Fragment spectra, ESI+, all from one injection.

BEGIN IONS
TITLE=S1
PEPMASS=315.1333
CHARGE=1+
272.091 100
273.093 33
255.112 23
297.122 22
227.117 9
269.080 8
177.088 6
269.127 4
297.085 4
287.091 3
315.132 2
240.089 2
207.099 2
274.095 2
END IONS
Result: C17H19N2O4+; most likely C17H18N2O4 as [M+H]+. No structure assigned. A better scan would help confirm this. tR 4.3 min.
Annotated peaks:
  227.117 C14H15N2O+ (C3H4O3 lost)
  255.112 C15H15N2O2+ (C2H4O2 lost)
  269.080 C16H13O4+ (CH6N2 lost)
  269.127 C16H17N2O2+ (CH2O2 lost)
  272.091 C15H14NO4+ (C2H5N lost)
  297.122 C17H17N2O3+ (H2O lost)
  315.132 C17H19N2O4+ (precursor)

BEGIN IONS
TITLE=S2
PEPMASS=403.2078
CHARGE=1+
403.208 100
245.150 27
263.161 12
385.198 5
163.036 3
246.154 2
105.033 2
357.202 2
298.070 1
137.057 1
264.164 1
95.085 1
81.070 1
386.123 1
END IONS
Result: C21H32NaO6+; most likely C21H32O6 as [M+Na]+. No structure assigned. tR 4.1 min.
Annotated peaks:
  105.033 C7H5O+
  137.057 C6H10NaO2+
  163.036 C7H8NaO3+
  245.150 C14H22NaO2+
  263.161 C14H24NaO3+
  357.202 C20H30NaO4+ (CH2O2 lost)
  385.198 C21H30NaO5+ (H2O lost)
  403.208 C21H32NaO6+ (precursor)

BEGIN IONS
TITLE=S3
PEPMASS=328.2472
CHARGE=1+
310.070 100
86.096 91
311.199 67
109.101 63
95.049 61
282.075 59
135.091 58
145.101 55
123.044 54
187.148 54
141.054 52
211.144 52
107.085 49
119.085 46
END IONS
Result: The ion is C18H34NO4+. A better scan would help confirm this. tR 4.1 min.
Annotated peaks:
  95.049 C6H7O+
  107.085 C8H11+
  109.101 C8H13+
  119.085 C9H11+
  123.044 C7H7O2+
  141.054 C7H9O3+
  145.101 C11H13+

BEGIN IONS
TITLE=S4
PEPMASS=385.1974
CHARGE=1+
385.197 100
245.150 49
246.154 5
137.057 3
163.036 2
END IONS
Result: C21H30NaO5+; most likely C21H30O5 as [M+Na]+. No structure assigned. tR 4.2 min.
Annotated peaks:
  137.057 C6H10NaO2+
  163.036 C7H8NaO3+
  245.150 C14H22NaO2+
  385.197 C21H30NaO5+ (precursor)
Ranked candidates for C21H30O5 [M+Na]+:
  Talarolutin A, CC1CC(=O)C2=C(O1)OC1(C)CCC3C(C)(C)C(O)CC(=O)C3(C)C1C2, p=0.06
  CC1CC(=O)C2=C(O1)OC1(C)CCC3(O)C(C)(C)CCC(=O)C3(C)C1C2, p=0.04
  other, p=0.90

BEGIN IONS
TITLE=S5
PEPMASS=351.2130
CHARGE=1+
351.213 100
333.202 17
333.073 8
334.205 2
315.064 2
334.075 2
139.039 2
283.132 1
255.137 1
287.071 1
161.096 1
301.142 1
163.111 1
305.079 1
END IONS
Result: C18H32NaO5+; most likely C18H32O5 as [M+Na]+. No structure assigned. tR 4.2 min.
Annotated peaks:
  139.039 C7H7O3+
  161.096 C11H13O+
  163.111 C11H15O+
  333.202 C18H30NaO4+ (H2O lost)
  351.213 C18H32NaO5+ (precursor)

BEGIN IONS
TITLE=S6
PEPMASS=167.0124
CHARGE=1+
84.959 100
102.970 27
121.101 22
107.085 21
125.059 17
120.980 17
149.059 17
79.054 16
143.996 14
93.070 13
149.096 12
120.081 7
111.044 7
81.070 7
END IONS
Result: Likely calcium adduct ion: CaC5H7N2O2+. A better scan would help confirm this. tR 4.1 min.

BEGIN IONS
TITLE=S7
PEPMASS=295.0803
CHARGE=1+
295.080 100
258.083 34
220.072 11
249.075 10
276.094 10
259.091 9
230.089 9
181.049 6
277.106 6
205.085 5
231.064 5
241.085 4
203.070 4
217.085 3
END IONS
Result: The ion is C14H15O7+. A better scan would help confirm this. tR 4.1 min.

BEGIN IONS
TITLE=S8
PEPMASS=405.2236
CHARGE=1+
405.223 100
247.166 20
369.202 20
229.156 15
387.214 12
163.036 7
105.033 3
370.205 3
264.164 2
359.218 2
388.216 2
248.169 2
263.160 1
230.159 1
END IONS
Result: C21H34NaO6+; most likely C21H34O6 as [M+Na]+. No structure assigned. tR 4.1 min.
Annotated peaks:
  105.033 C7H5O+
  163.036 C7H8NaO3+
  229.156 C14H22NaO+
  247.166 C14H24NaO2+
  263.160 C14H24NaO3+
  359.218 C20H32NaO4+ (CH2O2 lost)
  387.214 C21H32NaO5+ (H2O lost)
  405.223 C21H34NaO6+ (precursor)

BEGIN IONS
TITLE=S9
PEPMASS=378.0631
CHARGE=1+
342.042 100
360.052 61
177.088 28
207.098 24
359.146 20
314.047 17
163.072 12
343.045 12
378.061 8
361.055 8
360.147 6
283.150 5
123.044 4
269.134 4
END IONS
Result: Best ion formula, uncertain: C17H16NO7S+. This ion alone may not settle the call. tR 4.2 min.
Annotated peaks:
  123.044 C7H7O2+
  314.047 C16H12NO4S+ (CH2O2 + H2O lost)
  342.042 C17H12NO5S+ (2 H2O lost)
  360.052 C17H14NO6S+ (H2O lost)
  378.061 C17H16NO7S+ (precursor)

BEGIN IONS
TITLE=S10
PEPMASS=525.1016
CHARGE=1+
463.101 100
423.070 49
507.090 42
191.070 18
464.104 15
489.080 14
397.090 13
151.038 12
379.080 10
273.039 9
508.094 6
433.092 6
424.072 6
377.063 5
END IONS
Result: C26H21O12+; most likely C26H20O12 as [M+H]+. No structure assigned. tR 4.2 min.
Annotated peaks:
  151.038 C8H7O3+
  191.070 C11H11O3+
  273.039 C14H9O6+
  379.080 C21H15O7+
  397.090 C21H17O8+
  423.070 C22H15O9+
  433.092 C24H17O8+ (C2H4O4 lost)
  463.101 C25H19O9+ (CH2O3 lost)
  489.080 C26H17O10+ (2 H2O lost)
  507.090 C26H19O11+ (H2O lost)

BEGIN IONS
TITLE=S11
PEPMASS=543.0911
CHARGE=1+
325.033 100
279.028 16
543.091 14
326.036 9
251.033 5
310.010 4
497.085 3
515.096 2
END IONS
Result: Formula candidates: C29H19O11+ (score 0.87, explains 100%). The first would be C29H18O11 as [M+H]+. tR 4.2 min.

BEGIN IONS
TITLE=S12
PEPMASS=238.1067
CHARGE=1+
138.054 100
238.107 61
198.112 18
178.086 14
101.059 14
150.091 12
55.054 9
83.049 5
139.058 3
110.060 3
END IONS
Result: C12H16NO4+; most likely C12H16NO4 as [M]+. No structure assigned. tR 4.1 min.
Annotated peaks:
  55.054 C4H7+
  83.049 C5H7O+
  101.059 C5H9O2+
  138.054 C7H8NO2+
  150.091 C9H12NO+ (C3H4O3 lost)
  178.086 C10H12NO2+ (C2H4O2 lost)
  238.107 C12H16NO4+ (precursor)
Ranked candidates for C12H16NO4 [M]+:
  COC(=O)c1ccc[n+](CCCCC(=O)O)c1 (in silico), p=0.12
  other, p=0.88

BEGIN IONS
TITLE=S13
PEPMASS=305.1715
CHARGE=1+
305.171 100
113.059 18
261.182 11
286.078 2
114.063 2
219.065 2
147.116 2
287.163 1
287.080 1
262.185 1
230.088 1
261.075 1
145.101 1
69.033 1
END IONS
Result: Best ion formula, uncertain: C16H26NaO4+. tR 4.1 min.
Annotated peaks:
  69.033 C4H5O+
  113.059 C6H9O2+
  145.101 C11H13+
  147.116 C11H15+
  261.182 C15H26NaO2+ (CO2 lost)
  305.171 C16H26NaO4+ (precursor)

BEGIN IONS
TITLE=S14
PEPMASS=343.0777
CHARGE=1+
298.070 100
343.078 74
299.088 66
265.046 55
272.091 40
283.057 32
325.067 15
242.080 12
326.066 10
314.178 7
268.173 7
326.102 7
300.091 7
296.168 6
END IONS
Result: C16H16NaO7+; most likely C16H16O7 as [M+Na]+. No structure assigned. tR 4.3 min.
Annotated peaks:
  265.046 C14H10NaO4+ (C2H6O3 lost)
  283.057 C14H12NaO5+ (C2H4O2 lost)
  299.088 C15H16NaO5+ (CO2 lost)
  325.067 C16H14NaO6+ (H2O lost)
  343.078 C16H16NaO7+ (precursor)

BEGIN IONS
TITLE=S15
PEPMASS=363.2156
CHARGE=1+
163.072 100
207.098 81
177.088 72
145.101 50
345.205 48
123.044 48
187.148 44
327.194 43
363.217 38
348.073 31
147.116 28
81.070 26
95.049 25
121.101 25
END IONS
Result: C21H31O5+; most likely C21H30O5 as [M+H]+. No structure assigned. tR 4.1 min.
Annotated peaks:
  81.070 C6H9+
  95.049 C6H7O+
  121.101 C9H13+
  123.044 C7H7O2+
  145.101 C11H13+
  147.116 C11H15+
  187.148 C14H19+
  327.194 C21H27O3+ (2 H2O lost)
  345.205 C21H29O4+ (H2O lost)
  363.217 C21H31O5+ (precursor)

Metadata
Species: Alternaria
Acquired on: Q Exactive
Preparation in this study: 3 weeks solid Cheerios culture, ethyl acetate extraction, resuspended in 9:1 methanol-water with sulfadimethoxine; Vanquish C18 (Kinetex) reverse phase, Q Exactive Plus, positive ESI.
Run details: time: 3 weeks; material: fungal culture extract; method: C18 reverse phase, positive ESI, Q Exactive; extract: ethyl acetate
Title: Chemical and Genetic Fungal Diversity
MassIVE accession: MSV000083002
